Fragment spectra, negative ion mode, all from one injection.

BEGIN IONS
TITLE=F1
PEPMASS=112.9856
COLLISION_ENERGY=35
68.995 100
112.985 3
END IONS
Tentatively Trifluoroacetic acid, O=C(O)C(F)(F)F (C2HF3O2, [M-H]-). Likely class: Carboxylic acids and derivatives. A better scan would help confirm this. Elutes at 8.7 min.
Chance of each structure for C2HF3O2 [M-H]-: 0.55 Trifluoroacetic acid, O=C(O)C(F)(F)F; 0.09 2,2-difluoro-2-hydroxyacetyl fluoride, O=C(F)C(O)(F)F; 0.03 3,3,4-trifluorodioxetane, FC1OOC1(F)F; 0.33 not listed
Assigned peaks: 112.985 C2F3O2- (precursor); 68.995 CF3- (loss of CO2)

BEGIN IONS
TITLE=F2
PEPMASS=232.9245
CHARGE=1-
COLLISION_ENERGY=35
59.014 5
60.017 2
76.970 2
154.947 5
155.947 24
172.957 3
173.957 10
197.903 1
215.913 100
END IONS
Reads as inorganic or metal-containing ion. Elutes at 8.7 min.

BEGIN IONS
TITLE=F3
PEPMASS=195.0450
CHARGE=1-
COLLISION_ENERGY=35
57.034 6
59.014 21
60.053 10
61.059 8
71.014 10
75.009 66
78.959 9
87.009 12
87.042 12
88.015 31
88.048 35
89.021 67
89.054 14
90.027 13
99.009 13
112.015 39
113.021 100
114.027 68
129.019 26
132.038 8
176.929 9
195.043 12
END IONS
Ion formula probably C5H11N2O4S-. The call may need more than this one scan. Much of the strong signal is not assigned to this ion. Elutes at 8.7 min.

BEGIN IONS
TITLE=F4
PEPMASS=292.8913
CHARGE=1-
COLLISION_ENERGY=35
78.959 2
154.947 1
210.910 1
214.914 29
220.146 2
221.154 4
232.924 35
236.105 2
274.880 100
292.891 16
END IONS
Reads as inorganic or metal-containing ion. Elutes at 8.7 min.

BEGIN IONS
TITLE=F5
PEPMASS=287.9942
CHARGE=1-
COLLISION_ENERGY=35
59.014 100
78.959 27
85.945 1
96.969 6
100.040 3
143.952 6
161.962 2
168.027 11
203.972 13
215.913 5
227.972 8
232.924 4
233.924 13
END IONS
Formula candidates: C8H8N3O5P2-, score 0.68. If right, neutral C8H9N3O5P2, [M-H]-. If C8H8N3O5P2-: assigned ions: 227.972 C6H4N3O3P2-, 203.972 C4H4N3O3P2-, 59.014 C2H3O2-. Elutes at 8.7 min.

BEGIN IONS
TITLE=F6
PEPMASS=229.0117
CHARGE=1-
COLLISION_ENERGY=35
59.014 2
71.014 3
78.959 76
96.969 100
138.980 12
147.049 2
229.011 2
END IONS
Tentatively Ribose-5-phosphate, O=CC(O)C(O)C(O)COP(=O)(O)O (C5H11O8P, [M-H]-). Elutes at 8.7 min.
Chance of each structure for C5H11O8P [M-H]-: 0.59 Ribose-5-phosphate, O=CC(O)C(O)C(O)COP(=O)(O)O; 0.08 Ribose 5-phosphate, O=P(O)(O)OCC1OC(O)C(O)C1O; 0.33 not listed
Assigned peaks: 229.011 C5H10O8P- (precursor); 138.980 C2H4O5P- (loss of C3H6O3); 96.969 H2O4P-; 78.959 O3P-

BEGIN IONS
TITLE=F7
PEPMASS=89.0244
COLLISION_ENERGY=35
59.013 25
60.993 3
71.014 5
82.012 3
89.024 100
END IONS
Likely formula C3H6O3 ([M-H]-, ion C3H5O3-). Elutes at 8.7 min.
Chance of each structure for C3H6O3 [M-H]-: 0.49 3-hydroxypropionic acid, O=C(O)CCO; 0.14 Dihydroxyacetone, O=C(CO)CO; 0.03 oxetane-2,2-diol, OC1(O)CCO1; 0.34 not listed
Assigned peaks: 89.024 C3H5O3- (precursor); 71.014 C3H3O2- (loss of H2O); 60.993 CHO3- (loss of C2H4); 59.013 C2H3O2- (loss of CH2O)

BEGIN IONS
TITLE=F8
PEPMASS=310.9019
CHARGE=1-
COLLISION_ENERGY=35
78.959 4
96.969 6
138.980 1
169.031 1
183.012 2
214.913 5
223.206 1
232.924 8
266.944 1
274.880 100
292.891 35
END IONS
Reads as inorganic or metal-containing ion. Elutes at 8.7 min.

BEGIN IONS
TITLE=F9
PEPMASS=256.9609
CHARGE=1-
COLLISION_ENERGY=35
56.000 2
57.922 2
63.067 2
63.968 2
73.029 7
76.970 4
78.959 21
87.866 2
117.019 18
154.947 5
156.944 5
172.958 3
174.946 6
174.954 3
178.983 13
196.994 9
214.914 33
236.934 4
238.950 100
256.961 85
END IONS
Reads as inorganic or metal-containing ion. Elutes at 8.7 min.

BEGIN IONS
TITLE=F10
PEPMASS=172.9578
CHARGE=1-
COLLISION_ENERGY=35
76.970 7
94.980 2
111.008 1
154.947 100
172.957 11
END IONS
Reads as inorganic or metal-containing ion. Elutes at 8.7 min.

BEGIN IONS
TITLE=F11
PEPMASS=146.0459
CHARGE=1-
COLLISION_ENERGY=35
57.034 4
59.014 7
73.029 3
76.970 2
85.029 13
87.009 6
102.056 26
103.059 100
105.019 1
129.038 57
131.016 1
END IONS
Composition C5H8NO4-; not identified further. Much of the strong signal is not assigned to this ion. Elutes at 8.7 min.

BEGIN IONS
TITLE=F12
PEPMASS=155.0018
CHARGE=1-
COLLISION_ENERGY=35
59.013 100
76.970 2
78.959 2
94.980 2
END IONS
Ion formula probably C3H7O5S-. The call may need more than this one scan. Elutes at 8.7 min.
Chance of each structure for C3H8O5S [M-H]-: 0.45 LLQ, O=S(=O)(O)CC(O)CO; 0.03 2,2-dihydroxypropane-1-sulfonic acid, CC(O)(O)CS(=O)(=O)O; 0.52 not listed
Assigned peaks: 59.013 C2H3O2- (loss of CH4O3S)

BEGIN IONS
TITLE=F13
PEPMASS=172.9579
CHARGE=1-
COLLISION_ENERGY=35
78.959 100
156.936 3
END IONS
Reads as inorganic or metal-containing ion. A better scan would help confirm this. Elutes at 8.8 min.

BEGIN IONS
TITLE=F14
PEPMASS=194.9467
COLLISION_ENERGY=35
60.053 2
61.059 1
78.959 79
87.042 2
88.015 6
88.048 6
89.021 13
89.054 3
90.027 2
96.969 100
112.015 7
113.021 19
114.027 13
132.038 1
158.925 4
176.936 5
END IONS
Reads as inorganic or metal-containing ion. Elutes at 8.8 min.

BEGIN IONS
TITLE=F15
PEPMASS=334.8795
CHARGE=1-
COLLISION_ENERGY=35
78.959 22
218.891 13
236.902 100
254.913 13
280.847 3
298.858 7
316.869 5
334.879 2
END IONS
Reads as inorganic or metal-containing ion. Elutes at 8.8 min.

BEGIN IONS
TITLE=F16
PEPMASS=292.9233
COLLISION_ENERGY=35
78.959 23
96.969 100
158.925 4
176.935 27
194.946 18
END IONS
Reads as inorganic or metal-containing ion. Elutes at 8.8 min.

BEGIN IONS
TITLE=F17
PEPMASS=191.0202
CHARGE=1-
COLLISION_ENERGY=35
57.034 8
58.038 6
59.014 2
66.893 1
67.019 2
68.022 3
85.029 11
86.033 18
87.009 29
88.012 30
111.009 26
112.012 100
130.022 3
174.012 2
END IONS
Composition C6H7O7-; not identified further. Much of the strong signal is not assigned to this ion. Elutes at 8.8 min.

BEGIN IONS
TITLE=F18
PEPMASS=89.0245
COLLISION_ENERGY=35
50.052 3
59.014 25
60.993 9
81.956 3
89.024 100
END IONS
Likely formula C3H6O3 ([M-H]-, ion C3H5O3-). Elutes at 8.8 min.
Chance of each structure for C3H6O3 [M-H]-: 0.32 oxetane-2,2-diol, OC1(O)CCO1; 0.09 3-hydroxypropionic acid, O=C(O)CCO; 0.08 2-methyloxirane-2,3-diol, CC1(O)OC1O; 0.07 Methoxyacetic acid, COCC(=O)O; 0.44 not listed
Assigned peaks: 89.024 C3H5O3- (precursor); 60.993 CHO3- (loss of C2H4); 59.014 C2H3O2- (loss of CH2O)

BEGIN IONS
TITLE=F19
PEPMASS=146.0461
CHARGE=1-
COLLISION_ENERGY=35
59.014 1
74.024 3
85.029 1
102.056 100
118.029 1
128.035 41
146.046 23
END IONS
Tentatively glutamic acid, NC(CCC(=O)O)C(=O)O (C5H9NO4, [M-H]-). Elutes at 8.8 min.
Chance of each structure for C5H9NO4 [M-H]-: 0.65 glutamic acid, NC(CCC(=O)O)C(=O)O; 0.35 not listed
Assigned peaks: 146.046 C5H8NO4- (precursor); 128.035 C5H6NO3- (loss of H2O); 102.056 C4H8NO2- (loss of CO2)

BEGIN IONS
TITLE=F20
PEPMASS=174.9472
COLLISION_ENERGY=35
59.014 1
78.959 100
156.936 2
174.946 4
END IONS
Reads as inorganic or metal-containing ion. Elutes at 8.8 min.

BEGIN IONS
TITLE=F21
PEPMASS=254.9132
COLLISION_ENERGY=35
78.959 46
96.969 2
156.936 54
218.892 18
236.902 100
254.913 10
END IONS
Reads as inorganic or metal-containing ion. Elutes at 8.8 min.

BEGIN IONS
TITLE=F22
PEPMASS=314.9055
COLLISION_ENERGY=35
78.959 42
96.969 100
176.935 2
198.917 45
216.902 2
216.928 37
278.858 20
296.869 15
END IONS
Reads as inorganic or metal-containing ion. Elutes at 8.8 min.

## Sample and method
Organism: Homo sapiens
Instrument: Thermo Orbitrap Fusion Lumos Tribrid
Study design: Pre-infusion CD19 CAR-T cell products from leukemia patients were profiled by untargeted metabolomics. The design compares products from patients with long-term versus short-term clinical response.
Material: pre-infusion CD19 CAR-T cells
Clinical group: leukemia
Method: HILIC negative mode
Run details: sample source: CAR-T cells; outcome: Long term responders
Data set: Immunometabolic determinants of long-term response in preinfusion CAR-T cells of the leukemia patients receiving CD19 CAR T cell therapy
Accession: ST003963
